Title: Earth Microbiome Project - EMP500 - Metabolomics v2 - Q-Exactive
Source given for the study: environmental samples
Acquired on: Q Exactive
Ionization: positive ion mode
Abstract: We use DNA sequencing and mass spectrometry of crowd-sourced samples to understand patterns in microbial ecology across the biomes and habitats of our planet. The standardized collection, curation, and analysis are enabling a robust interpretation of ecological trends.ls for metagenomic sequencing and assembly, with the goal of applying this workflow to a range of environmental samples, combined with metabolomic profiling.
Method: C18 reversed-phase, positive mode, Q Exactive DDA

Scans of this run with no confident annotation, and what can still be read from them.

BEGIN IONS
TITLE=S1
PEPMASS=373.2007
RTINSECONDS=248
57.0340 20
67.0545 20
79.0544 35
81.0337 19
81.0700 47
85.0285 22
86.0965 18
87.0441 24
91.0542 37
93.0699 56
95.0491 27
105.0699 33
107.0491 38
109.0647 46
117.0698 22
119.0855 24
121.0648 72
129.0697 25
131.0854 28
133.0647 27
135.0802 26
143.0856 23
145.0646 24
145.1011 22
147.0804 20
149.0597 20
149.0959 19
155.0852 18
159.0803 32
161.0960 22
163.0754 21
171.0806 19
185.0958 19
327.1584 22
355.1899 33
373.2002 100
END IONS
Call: Neutral losses: H2O to 355.1899, C2H6O to 327.1584. Small ions: 155.0852 C12H11+, 149.0959 C10H13O+, 145.1011 C11H13+, 143.0856 C11H11+, 135.0802 C9H11O+, 129.0697 C10H9+, 121.0648 C8H9O+, 119.0855 C9H11+, 117.0698 C9H9+, 109.0647 C7H9O+, 107.0491 C7H7O+, 105.0699 C8H9+, 95.0491 C6H7O+, 93.0699 C7H9+, 91.0542 C7H7+, 87.0441 C4H7O2+, 86.0965 C5H12N+, 85.0285 C4H5O2+, 81.0700 C6H9+, 81.0337 C5H5O+, 79.0544 C6H7+, 67.0545 C5H7+, 57.0340 C3H5O+. Possible markers: 91.0542 (benzyl or tropylium), 86.0965 (leucine or isoleucine immonium). No formula scored well. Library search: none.

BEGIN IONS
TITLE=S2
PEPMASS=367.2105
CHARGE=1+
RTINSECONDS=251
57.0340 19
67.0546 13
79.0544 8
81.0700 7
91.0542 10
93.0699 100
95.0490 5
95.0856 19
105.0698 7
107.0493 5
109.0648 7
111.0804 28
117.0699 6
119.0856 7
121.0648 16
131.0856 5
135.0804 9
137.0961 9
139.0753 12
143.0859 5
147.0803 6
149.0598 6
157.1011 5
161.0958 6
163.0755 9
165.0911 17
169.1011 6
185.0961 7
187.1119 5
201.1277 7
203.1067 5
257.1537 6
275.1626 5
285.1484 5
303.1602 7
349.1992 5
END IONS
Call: Tentative composition C20H31O6+. (p = 0.80).
Assigned peaks: 57.0340 = C3H5O+; 67.0546 = C5H7+; 79.0544 = C6H7+; 81.0700 = C6H9+; 91.0542 = C7H7+; 93.0699 = C7H9+; 95.0490 = C6H7O+; 95.0856 = C7H11+; 105.0698 = C8H9+; 107.0493 = C7H7O+; 109.0648 = C7H9O+; 111.0804 = C7H11O+; 117.0699 = C9H9+; 119.0856 = C9H11+; 121.0648 = C8H9O+; 135.0804 = C9H11O+; 137.0961 = C9H13O+; 139.0753 = C8H11O2+; 143.0859 = C11H11+; 147.0803 = C10H11O+; 149.0598 = C9H9O2+; 157.1011 = C12H13+; 161.0958 = C11H13O+; 163.0755 = C10H11O2+; 165.0911 = C10H13O2+; 169.1011 = C13H13+; 185.0961 = C13H13O+; 187.1119 = C13H15O+; 201.1277 = C14H17O+; 203.1067 = C13H15O2+; 257.1537 = C17H21O2+; 285.1484 = C18H21O3+; 303.1602 = C18H23O4+

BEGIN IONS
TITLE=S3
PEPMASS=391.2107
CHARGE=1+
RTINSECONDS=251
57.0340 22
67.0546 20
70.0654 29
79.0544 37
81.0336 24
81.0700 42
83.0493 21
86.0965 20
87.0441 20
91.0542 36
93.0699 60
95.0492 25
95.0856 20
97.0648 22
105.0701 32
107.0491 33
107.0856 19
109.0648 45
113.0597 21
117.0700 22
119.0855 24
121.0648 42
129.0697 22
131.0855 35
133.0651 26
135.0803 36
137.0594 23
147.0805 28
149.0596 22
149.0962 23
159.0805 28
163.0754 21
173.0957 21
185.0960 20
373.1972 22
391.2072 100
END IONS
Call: Small ions: 149.0962 C10H13O+, 135.0803 C9H11O+, 129.0697 C10H9+, 121.0648 C8H9O+, 119.0855 C9H11+, 117.0700 C9H9+, 113.0597 C6H9O2+, 109.0648 C7H9O+, 107.0856 C8H11+, 107.0491 C7H7O+, 105.0701 C8H9+, 97.0648 C6H9O+, 95.0856 C7H11+, 95.0492 C6H7O+, 93.0699 C7H9+, 91.0542 C7H7+, 87.0441 C4H7O2+, 86.0965 C5H12N+, 83.0493 C5H7O+, 81.0700 C6H9+, 81.0336 C5H5O+, 79.0544 C6H7+, 70.0654 C4H8N+, 67.0546 C5H7+, 57.0340 C3H5O+. Possible markers: 91.0542 (benzyl or tropylium), 86.0965 (leucine or isoleucine immonium), 70.0654 (proline immonium). No formula scored well. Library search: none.

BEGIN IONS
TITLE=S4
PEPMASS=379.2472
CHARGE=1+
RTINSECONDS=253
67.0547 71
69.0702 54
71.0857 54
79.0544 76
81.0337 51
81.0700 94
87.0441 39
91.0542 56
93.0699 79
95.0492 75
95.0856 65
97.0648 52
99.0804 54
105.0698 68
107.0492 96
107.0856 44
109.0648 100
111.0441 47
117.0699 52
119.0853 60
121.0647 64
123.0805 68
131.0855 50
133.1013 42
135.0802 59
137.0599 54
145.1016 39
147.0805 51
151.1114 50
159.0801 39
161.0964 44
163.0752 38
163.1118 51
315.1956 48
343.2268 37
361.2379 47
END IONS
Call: Likely formula C22H34O5 ([M+H]+, ion C22H35O5+). Class: Fatty Acyls. (p = 0.81).
Assigned peaks: 67.0547 = C5H7+; 69.0702 = C5H9+; 71.0857 = C5H11+; 79.0544 = C6H7+; 81.0337 = C5H5O+; 81.0700 = C6H9+; 87.0441 = C4H7O2+; 91.0542 = C7H7+; 93.0699 = C7H9+; 95.0492 = C6H7O+; 95.0856 = C7H11+; 97.0648 = C6H9O+; 99.0804 = C6H11O+; 105.0698 = C8H9+; 107.0492 = C7H7O+; 107.0856 = C8H11+; 109.0648 = C7H9O+; 111.0441 = C6H7O2+; 117.0699 = C9H9+; 119.0853 = C9H11+; 121.0647 = C8H9O+; 123.0805 = C8H11O+; 135.0802 = C9H11O+; 137.0599 = C8H9O2+; 145.1016 = C11H13+; 147.0805 = C10H11O+; 151.1114 = C10H15O+; 159.0801 = C11H11O+; 161.0964 = C11H13O+; 163.0752 = C10H11O2+; 163.1118 = C11H15O+; 315.1956 = C20H27O3+; 343.2268 = C22H31O3+; 361.2379 = C22H33O4+

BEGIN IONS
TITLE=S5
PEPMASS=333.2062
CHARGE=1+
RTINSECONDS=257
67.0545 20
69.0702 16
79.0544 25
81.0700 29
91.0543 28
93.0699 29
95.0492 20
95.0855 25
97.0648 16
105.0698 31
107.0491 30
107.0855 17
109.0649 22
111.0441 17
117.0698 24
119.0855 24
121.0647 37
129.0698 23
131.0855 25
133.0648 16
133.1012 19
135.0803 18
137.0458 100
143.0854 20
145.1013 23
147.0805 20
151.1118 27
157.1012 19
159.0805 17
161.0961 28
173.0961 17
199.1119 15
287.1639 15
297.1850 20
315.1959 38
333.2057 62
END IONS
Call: Ion formula C20H29O4+; adduct and structure open. (p = 1.00).
Assigned peaks: 67.0545 = C5H7+; 69.0702 = C5H9+; 79.0544 = C6H7+; 81.0700 = C6H9+; 91.0543 = C7H7+; 93.0699 = C7H9+; 95.0492 = C6H7O+; 95.0855 = C7H11+; 97.0648 = C6H9O+; 105.0698 = C8H9+; 107.0491 = C7H7O+; 107.0855 = C8H11+; 109.0649 = C7H9O+; 111.0441 = C6H7O2+; 117.0698 = C9H9+; 119.0855 = C9H11+; 121.0647 = C8H9O+; 129.0698 = C10H9+; 133.0648 = C9H9O+; 135.0803 = C9H11O+; 143.0854 = C11H11+; 145.1013 = C11H13+; 147.0805 = C10H11O+; 151.1118 = C10H15O+; 157.1012 = C12H13+; 159.0805 = C11H11O+; 161.0961 = C11H13O+; 173.0961 = C12H13O+; 199.1119 = C14H15O+; 287.1639 = C18H23O3+; 297.1850 = C20H25O2+; 315.1959 = C20H27O3+; 333.2057 = precursor

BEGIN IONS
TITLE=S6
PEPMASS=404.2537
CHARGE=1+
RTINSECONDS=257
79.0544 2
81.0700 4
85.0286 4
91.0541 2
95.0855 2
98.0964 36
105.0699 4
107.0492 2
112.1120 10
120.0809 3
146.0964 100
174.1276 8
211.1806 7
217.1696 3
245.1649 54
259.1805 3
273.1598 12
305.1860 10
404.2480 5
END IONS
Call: Small ions: 174.1276 C12H16N+, 146.0964 C10H12N+, 112.1120 C7H14N+, 98.0964 C6H12N+. Ranked ion formulas (unconfirmed): C22H34N3O4+ (100% of fragment height); C18H40NNaO5P+ (93% of fragment height). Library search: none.

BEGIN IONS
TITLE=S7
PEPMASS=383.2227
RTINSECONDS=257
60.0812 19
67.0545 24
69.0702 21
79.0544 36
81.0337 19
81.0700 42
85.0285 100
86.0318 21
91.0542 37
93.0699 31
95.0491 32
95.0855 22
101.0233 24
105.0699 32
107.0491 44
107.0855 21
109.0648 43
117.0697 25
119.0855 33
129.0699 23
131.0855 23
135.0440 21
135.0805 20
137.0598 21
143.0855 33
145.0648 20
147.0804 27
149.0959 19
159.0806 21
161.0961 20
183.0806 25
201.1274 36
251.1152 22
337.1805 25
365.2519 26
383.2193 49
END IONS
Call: Tentative composition C24H31O4+. A better scan would help confirm this. (p = 0.87).
Ranked candidates for C24H30O4 [M+H]+: 3,12-Dioxochola-1,4,9(11)-trien-24-oic Acid, CC(CCC(=O)O)C1CCC2C3CCC4=CC(=O)C=CC4(C)C3=CC(=O)C12C 0.15; other 0.85
Assigned peaks: 67.0545 = C5H7+; 69.0702 = C5H9+; 79.0544 = C6H7+; 81.0337 = C5H5O+; 81.0700 = C6H9+; 85.0285 = C4H5O2+; 91.0542 = C7H7+; 93.0699 = C7H9+; 95.0491 = C6H7O+; 95.0855 = C7H11+; 101.0233 = C4H5O3+; 105.0699 = C8H9+; 107.0491 = C7H7O+; 107.0855 = C8H11+; 109.0648 = C7H9O+; 117.0697 = C9H9+; 119.0855 = C9H11+; 129.0699 = C10H9+; 135.0440 = C8H7O2+; 135.0805 = C9H11O+; 137.0598 = C8H9O2+; 143.0855 = C11H11+; 145.0648 = C10H9O+; 147.0804 = C10H11O+; 149.0959 = C10H13O+; 159.0806 = C11H11O+; 161.0961 = C11H13O+; 183.0806 = C13H11O+; 201.1274 = C14H17O+; 337.1805 = C22H25O3+; 383.2193 = precursor

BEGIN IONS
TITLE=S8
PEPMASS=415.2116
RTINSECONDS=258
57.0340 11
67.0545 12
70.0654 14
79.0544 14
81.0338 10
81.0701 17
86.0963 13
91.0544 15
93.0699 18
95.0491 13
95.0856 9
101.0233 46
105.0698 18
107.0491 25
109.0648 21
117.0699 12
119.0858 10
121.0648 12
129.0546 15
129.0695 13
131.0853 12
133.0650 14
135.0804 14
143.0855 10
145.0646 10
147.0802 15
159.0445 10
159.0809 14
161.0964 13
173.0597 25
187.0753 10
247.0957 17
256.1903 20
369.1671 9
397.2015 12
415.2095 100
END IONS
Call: Neutral losses: H2O to 397.2015. Small ions: 143.0855 C11H11+, 135.0804 C9H11O+, 129.0695 C10H9+, 129.0546 C6H9O3+, 121.0648 C8H9O+, 119.0858 C9H11+, 117.0699 C9H9+, 109.0648 C7H9O+, 107.0491 C7H7O+, 105.0698 C8H9+, 101.0233 C4H5O3+, 95.0856 C7H11+, 95.0491 C6H7O+, 93.0699 C7H9+, 91.0544 C7H7+, 86.0963 C5H12N+, 81.0701 C6H9+, 81.0338 C5H5O+, 79.0544 C6H7+, 70.0654 C4H8N+, 67.0545 C5H7+, 57.0340 C3H5O+. Possible markers: 91.0544 (benzyl or tropylium), 86.0963 (leucine or isoleucine immonium), 70.0654 (proline immonium). No formula scored well. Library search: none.

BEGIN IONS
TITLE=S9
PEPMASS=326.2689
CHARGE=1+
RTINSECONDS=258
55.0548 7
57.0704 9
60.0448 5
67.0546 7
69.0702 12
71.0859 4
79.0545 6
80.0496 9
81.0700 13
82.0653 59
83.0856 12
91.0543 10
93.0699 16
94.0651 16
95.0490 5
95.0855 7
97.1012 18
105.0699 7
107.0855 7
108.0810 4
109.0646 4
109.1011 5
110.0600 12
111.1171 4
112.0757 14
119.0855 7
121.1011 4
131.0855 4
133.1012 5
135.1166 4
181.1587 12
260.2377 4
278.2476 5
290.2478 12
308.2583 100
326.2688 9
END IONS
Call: A weak lead: SPB 19:3;O3, C19H35NO3, [M+H]+. (p = 0.75).
Assigned peaks: 55.0548 = C4H7+; 57.0704 = C4H9+; 60.0448 = C2H6NO+; 67.0546 = C5H7+; 69.0702 = C5H9+; 71.0859 = C5H11+; 79.0545 = C6H7+; 80.0496 = C5H6N+; 81.0700 = C6H9+; 82.0653 = C5H8N+; 83.0856 = C6H11+; 91.0543 = C7H7+; 93.0699 = C7H9+; 94.0651 = C6H8N+; 95.0490 = C6H7O+; 95.0855 = C7H11+; 97.1012 = C7H13+; 105.0699 = C8H9+; 107.0855 = C8H11+; 109.0646 = C7H9O+; 109.1011 = C8H13+; 110.0600 = C6H8NO+; 112.0757 = C6H10NO+; 119.0855 = C9H11+; 121.1011 = C9H13+; 181.1587 = C12H21O+; 278.2476 = C18H32NO+; 290.2478 = C19H32NO+; 308.2583 = C19H34NO2+; 326.2688 = precursor

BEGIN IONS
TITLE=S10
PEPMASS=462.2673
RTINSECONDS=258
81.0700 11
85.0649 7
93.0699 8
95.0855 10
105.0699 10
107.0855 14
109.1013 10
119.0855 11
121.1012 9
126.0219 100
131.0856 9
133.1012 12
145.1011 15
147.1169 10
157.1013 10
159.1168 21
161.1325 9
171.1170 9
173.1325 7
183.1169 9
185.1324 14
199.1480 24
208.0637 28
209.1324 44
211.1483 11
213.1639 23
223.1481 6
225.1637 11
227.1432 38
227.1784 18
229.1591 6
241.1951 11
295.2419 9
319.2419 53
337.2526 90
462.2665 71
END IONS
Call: Tentative composition C26H40NO4S+. (p = 0.64).
Assigned peaks: 81.0700 = C6H9+; 85.0649 = C5H9O+; 93.0699 = C7H9+; 95.0855 = C7H11+; 105.0699 = C8H9+; 107.0855 = C8H11+; 109.1013 = C8H13+; 119.0855 = C9H11+; 121.1012 = C9H13+; 126.0219 = C2H8NO3S+; 145.1011 = C11H13+; 147.1169 = C11H15+; 157.1013 = C12H13+; 159.1168 = C12H15+; 161.1325 = C12H17+; 171.1170 = C13H15+; 173.1325 = C13H17+; 183.1169 = C14H15+; 185.1324 = C14H17+; 199.1480 = C15H19+; 208.0637 = C7H14NO4S+; 209.1324 = C16H17+; 211.1483 = C16H19+; 213.1639 = C16H21+; 223.1481 = C17H19+; 225.1637 = C17H21+; 227.1432 = C16H19O+; 229.1591 = C16H21O+; 241.1951 = C18H25+; 295.2419 = C22H31+; 319.2419 = C24H31+; 337.2526 = C24H33O+; 462.2665 = precursor

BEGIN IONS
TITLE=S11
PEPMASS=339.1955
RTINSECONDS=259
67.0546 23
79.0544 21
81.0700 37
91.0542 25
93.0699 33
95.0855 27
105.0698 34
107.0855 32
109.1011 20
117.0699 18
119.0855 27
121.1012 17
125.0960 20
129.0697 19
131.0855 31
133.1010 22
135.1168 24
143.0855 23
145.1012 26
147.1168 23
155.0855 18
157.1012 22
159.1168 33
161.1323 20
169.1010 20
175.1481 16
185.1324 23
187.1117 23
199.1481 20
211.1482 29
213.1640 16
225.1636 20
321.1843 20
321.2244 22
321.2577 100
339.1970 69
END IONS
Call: Ion formula C22H27O3+; adduct and structure open. A better scan would help confirm this. (p = 0.98).
Assigned peaks: 67.0546 = C5H7+; 79.0544 = C6H7+; 81.0700 = C6H9+; 91.0542 = C7H7+; 93.0699 = C7H9+; 95.0855 = C7H11+; 105.0698 = C8H9+; 107.0855 = C8H11+; 109.1011 = C8H13+; 117.0699 = C9H9+; 119.0855 = C9H11+; 121.1012 = C9H13+; 125.0960 = C8H13O+; 129.0697 = C10H9+; 135.1168 = C10H15+; 143.0855 = C11H11+; 145.1012 = C11H13+; 147.1168 = C11H15+; 155.0855 = C12H11+; 157.1012 = C12H13+; 159.1168 = C12H15+; 161.1323 = C12H17+; 169.1010 = C13H13+; 175.1481 = C13H19+; 185.1324 = C14H17+; 187.1117 = C13H15O+; 199.1481 = C15H19+; 211.1482 = C16H19+; 213.1640 = C16H21+; 225.1636 = C17H21+; 321.1843 = C22H25O2+; 339.1970 = precursor

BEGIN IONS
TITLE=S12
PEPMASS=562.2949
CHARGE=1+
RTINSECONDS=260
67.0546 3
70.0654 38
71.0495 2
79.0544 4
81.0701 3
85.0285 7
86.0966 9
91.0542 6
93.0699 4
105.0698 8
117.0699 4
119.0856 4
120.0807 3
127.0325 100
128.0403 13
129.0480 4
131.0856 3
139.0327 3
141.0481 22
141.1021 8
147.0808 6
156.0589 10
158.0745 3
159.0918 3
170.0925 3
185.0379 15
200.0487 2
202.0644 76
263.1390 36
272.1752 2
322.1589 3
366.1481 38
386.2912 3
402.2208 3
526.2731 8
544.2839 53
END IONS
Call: Neutral losses: H2O to 544.2839. Ranked ion formulas (unconfirmed): C29H44N3O6S+ (100% of fragment height). Top candidate: [M+H]+ of C29H43N3O6S. Under C29H44N3O6S+: fragment formulas: 544.2839 C29H42N3O5S+, 526.2731 C29H40N3O4S+, 366.1481 C17H24N3O4S+, 263.1390 C14H19N2O3+, 156.0589 C6H10N3S+, 147.0808 C10H11O+, 141.1021 C7H13N2O+, 141.0481 C6H9N2S+, 127.0325 C5H7N2S+, 119.0856 C9H11+, 105.0698 C8H9+, 93.0699 C7H9+, 91.0542 C7H7+, 86.0966 C5H12N+, 85.0285 C4H5O2+, 70.0654 C4H8N+. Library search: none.

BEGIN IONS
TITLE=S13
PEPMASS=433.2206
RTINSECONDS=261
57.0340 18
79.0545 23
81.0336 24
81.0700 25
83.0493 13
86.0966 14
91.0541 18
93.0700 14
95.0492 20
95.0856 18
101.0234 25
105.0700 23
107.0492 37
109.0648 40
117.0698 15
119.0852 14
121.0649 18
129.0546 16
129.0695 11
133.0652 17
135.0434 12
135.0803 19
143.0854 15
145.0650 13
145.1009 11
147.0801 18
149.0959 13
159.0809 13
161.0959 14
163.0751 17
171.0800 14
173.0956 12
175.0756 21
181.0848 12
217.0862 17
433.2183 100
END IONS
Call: Small ions: 149.0959 C10H13O+, 145.1009 C11H13+, 143.0854 C11H11+, 135.0803 C9H11O+, 129.0695 C10H9+, 129.0546 C6H9O3+, 121.0649 C8H9O+, 119.0852 C9H11+, 117.0698 C9H9+, 109.0648 C7H9O+, 107.0492 C7H7O+, 105.0700 C8H9+, 101.0234 C4H5O3+, 95.0856 C7H11+, 95.0492 C6H7O+, 93.0700 C7H9+, 91.0541 C7H7+, 86.0966 C5H12N+, 83.0493 C5H7O+, 81.0700 C6H9+, 81.0336 C5H5O+, 79.0545 C6H7+, 57.0340 C3H5O+. Possible markers: 91.0541 (benzyl or tropylium), 86.0966 (leucine or isoleucine immonium). No formula scored well. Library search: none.

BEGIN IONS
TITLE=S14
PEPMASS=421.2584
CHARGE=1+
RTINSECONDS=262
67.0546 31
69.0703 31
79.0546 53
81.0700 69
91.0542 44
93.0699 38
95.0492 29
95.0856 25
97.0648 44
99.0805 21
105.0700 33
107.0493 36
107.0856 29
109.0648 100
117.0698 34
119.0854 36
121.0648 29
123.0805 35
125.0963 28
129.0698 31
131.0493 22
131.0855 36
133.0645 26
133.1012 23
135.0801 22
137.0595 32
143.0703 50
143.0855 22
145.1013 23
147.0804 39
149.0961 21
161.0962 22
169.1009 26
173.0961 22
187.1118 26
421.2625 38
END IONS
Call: Small ions: 169.1009 C13H13+, 149.0961 C10H13O+, 145.1013 C11H13+, 143.0855 C11H11+, 143.0703 C7H11O3+, 135.0801 C9H11O+, 129.0698 C10H9+, 125.0963 C8H13O+, 123.0805 C8H11O+, 121.0648 C8H9O+, 119.0854 C9H11+, 117.0698 C9H9+, 109.0648 C7H9O+, 107.0856 C8H11+, 107.0493 C7H7O+, 105.0700 C8H9+, 99.0805 C6H11O+, 97.0648 C6H9O+, 95.0856 C7H11+, 95.0492 C6H7O+, 93.0699 C7H9+, 91.0542 C7H7+, 81.0700 C6H9+, 79.0546 C6H7+, 69.0703 C5H9+, 67.0546 C5H7+. Possible markers: 91.0542 (benzyl or tropylium). No formula scored well. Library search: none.

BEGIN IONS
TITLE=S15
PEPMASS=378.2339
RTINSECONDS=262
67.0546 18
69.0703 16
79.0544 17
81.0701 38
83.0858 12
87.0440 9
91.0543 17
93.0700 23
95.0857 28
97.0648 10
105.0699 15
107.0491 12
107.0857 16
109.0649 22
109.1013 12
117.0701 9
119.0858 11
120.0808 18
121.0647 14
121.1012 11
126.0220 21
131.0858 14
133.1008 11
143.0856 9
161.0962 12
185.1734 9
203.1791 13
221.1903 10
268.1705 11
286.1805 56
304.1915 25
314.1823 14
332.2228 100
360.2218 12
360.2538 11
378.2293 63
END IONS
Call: Small ions: 143.0856 C11H11+, 121.1012 C9H13+, 121.0647 C8H9O+, 120.0808 C8H10N+, 119.0858 C9H11+, 117.0701 C9H9+, 109.1013 C8H13+, 109.0649 C7H9O+, 107.0857 C8H11+, 107.0491 C7H7O+, 105.0699 C8H9+, 97.0648 C6H9O+, 95.0857 C7H11+, 93.0700 C7H9+, 91.0543 C7H7+, 87.0440 C4H7O2+, 83.0858 C6H11+, 81.0701 C6H9+, 79.0544 C6H7+, 69.0703 C5H9+, 67.0546 C5H7+. Possible markers: 120.0808 (phenylalanine immonium), 91.0543 (benzyl or tropylium). No formula scored well. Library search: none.

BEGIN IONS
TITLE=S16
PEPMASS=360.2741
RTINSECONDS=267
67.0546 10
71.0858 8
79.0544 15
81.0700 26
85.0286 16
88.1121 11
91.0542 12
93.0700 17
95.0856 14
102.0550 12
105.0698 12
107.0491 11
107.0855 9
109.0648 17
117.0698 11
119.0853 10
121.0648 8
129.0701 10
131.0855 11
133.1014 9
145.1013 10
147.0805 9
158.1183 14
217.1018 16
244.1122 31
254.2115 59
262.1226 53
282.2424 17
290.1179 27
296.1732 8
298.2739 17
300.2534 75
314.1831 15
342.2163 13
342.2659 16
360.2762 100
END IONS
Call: Tentative composition C19H38NO5+. (p = 0.80).
Assigned peaks: 67.0546 = C5H7+; 71.0858 = C5H11+; 79.0544 = C6H7+; 81.0700 = C6H9+; 85.0286 = C4H5O2+; 88.1121 = C5H14N+; 91.0542 = C7H7+; 93.0700 = C7H9+; 95.0856 = C7H11+; 102.0550 = C4H8NO2+; 105.0698 = C8H9+; 107.0491 = C7H7O+; 107.0855 = C8H11+; 109.0648 = C7H9O+; 117.0698 = C9H9+; 119.0853 = C9H11+; 121.0648 = C8H9O+; 129.0701 = C10H9+; 145.1013 = C11H13+; 147.0805 = C10H11O+; 158.1183 = C8H16NO2+; 254.2115 = C15H28NO2+; 282.2424 = C17H32NO2+; 298.2739 = C18H36NO2+; 300.2534 = C17H34NO3+; 360.2762 = precursor
